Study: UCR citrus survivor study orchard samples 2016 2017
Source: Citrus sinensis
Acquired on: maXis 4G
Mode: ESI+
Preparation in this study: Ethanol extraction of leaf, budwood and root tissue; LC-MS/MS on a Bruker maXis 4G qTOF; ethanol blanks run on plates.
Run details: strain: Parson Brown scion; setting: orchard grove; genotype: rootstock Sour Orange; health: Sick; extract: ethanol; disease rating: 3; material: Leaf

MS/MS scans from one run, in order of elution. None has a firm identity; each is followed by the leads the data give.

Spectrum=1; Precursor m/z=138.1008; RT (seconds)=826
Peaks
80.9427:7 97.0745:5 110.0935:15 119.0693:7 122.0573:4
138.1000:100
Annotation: Ion formula probably C7H12N3+. This scan alone may not settle the call.

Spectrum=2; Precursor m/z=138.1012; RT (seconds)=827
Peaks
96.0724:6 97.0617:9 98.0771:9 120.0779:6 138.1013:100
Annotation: C7H12N3+; most likely C7H11N3 as [M+H]+. No structure assigned.

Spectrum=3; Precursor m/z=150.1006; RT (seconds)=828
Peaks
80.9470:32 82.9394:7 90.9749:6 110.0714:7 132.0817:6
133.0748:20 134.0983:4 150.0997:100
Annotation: Ion formula probably C8H12N3+. This scan alone may not settle the call.
